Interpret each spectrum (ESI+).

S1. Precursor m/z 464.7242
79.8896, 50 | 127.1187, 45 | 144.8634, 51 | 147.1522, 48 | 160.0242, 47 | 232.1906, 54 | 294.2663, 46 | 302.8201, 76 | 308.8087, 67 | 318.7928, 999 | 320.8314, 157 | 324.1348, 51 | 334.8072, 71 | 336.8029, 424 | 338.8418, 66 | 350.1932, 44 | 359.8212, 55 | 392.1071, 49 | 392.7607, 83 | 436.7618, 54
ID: Likely inorganic or metal-containing ion. Collision energy 20.

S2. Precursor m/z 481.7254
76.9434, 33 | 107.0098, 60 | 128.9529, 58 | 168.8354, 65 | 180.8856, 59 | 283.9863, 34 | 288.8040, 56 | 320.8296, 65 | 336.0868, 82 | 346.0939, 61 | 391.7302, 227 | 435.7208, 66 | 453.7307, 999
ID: Likely inorganic or metal-containing ion. Collision energy 20.

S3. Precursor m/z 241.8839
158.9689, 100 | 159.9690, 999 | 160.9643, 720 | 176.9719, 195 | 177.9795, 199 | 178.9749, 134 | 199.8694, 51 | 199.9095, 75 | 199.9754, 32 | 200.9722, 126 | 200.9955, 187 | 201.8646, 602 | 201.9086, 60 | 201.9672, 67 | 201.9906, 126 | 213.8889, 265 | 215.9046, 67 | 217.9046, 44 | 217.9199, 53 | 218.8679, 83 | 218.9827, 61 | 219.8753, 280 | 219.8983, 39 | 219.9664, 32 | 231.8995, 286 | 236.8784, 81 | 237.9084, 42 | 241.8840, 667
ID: Likely inorganic or metal-containing ion. Collision energy 10.

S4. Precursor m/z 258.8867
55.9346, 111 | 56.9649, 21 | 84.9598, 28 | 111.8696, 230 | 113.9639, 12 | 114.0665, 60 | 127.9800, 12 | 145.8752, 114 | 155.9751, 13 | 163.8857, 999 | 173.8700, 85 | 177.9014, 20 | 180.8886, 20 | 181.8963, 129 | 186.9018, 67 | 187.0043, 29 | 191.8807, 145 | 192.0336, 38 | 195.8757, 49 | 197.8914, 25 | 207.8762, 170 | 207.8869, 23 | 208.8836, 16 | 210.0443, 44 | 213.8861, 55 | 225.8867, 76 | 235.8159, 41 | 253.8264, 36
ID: Likely inorganic or metal-containing ion. A better scan would help confirm this. Collision energy 40.

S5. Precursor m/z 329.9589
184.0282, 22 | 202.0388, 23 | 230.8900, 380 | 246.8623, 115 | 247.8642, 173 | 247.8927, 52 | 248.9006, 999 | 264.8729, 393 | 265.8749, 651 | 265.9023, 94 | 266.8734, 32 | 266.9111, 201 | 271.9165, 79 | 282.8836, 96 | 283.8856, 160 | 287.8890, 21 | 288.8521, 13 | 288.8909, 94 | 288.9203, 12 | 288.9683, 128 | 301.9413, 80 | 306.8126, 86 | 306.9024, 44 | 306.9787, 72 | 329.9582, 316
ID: Likely inorganic or metal-containing ion. Collision energy 15.

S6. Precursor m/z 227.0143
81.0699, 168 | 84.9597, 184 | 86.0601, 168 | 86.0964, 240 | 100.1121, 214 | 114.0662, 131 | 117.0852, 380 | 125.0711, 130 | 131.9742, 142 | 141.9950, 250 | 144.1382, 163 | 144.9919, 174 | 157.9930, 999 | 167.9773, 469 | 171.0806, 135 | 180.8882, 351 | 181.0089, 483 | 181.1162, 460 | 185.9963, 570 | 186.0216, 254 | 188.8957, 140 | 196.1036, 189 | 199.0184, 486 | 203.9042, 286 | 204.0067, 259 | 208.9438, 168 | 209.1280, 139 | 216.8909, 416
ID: Neutral losses: CO to 199.0184, CH2O2 to 181.0089. Collision energy 25.

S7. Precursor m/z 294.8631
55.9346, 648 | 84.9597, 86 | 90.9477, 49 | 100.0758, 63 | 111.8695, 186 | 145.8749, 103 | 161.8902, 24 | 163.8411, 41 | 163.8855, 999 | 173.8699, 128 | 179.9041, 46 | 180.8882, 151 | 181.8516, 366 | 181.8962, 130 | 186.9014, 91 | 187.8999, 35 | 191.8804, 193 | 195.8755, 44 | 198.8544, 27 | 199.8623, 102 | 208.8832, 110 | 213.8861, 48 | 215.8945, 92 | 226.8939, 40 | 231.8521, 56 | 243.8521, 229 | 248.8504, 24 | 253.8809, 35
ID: Likely inorganic or metal-containing ion. Collision energy 50.

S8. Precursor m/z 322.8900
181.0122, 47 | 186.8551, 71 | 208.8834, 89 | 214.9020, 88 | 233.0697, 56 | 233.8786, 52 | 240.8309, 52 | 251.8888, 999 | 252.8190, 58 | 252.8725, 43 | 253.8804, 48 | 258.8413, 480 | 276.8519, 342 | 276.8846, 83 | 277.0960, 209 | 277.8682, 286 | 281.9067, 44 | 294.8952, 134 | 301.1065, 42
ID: Likely inorganic or metal-containing ion. Collision energy 25.

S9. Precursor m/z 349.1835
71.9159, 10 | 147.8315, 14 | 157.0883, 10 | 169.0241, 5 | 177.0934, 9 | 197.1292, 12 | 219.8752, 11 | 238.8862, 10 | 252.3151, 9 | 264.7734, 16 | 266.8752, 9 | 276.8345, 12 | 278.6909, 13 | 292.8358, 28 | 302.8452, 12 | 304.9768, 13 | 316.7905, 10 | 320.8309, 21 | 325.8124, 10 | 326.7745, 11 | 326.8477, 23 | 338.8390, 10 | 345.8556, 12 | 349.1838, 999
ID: Ion formula C14H30NaO8+; adduct and structure open. This ion alone may not settle the call. Collision energy 25.

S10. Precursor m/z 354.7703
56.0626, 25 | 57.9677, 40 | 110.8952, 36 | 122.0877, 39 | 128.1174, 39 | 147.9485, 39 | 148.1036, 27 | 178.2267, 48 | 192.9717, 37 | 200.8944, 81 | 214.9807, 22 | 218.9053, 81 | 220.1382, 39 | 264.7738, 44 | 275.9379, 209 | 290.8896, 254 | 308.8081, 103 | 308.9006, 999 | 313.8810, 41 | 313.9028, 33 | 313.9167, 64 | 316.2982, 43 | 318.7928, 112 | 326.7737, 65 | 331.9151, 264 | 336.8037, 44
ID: Likely inorganic or metal-containing ion. Collision energy 25.

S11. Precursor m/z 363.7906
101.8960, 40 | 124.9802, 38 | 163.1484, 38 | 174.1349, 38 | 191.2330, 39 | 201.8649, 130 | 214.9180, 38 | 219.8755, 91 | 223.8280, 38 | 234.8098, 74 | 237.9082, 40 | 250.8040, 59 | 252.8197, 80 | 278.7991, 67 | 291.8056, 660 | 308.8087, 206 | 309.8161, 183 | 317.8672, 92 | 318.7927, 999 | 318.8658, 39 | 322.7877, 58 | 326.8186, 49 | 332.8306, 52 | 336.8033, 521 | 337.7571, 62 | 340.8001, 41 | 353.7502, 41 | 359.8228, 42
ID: Likely inorganic or metal-containing ion. Collision energy 25.

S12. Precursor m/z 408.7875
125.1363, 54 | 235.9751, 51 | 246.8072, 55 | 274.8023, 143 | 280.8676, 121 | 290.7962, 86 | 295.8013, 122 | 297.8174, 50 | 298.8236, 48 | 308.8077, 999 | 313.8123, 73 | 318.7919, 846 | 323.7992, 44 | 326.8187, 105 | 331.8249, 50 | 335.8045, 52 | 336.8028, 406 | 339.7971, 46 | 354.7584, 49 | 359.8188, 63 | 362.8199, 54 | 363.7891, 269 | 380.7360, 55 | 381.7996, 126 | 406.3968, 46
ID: Likely inorganic or metal-containing ion. Collision energy 25.

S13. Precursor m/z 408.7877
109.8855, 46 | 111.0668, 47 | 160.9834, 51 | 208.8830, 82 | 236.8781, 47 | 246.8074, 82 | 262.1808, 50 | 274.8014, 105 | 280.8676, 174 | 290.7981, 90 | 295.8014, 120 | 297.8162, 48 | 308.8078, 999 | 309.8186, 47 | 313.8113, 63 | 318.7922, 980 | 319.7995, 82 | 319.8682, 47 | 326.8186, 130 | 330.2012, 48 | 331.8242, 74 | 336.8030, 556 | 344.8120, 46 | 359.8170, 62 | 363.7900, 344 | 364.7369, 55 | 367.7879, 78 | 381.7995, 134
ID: Likely inorganic or metal-containing ion. Collision energy 25.

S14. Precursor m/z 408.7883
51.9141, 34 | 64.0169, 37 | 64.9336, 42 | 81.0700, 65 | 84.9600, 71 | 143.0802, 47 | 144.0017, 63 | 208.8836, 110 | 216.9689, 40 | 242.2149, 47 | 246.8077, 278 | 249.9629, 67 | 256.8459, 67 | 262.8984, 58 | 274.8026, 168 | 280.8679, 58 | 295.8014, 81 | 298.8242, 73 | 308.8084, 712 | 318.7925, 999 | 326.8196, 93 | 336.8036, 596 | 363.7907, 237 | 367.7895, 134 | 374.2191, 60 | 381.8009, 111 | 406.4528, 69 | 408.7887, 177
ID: Likely inorganic or metal-containing ion. Collision energy 25.

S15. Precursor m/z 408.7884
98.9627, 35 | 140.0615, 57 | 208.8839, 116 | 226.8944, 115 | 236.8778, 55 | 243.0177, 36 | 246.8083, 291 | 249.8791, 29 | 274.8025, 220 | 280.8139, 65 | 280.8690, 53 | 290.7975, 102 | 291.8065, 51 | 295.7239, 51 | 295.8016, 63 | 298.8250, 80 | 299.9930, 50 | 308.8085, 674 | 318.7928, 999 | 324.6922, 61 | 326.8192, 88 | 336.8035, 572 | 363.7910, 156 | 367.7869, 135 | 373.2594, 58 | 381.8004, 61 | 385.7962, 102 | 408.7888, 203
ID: Likely inorganic or metal-containing ion. Collision energy 25.

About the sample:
Organism listed for the study: Homo sapiens
Dataset: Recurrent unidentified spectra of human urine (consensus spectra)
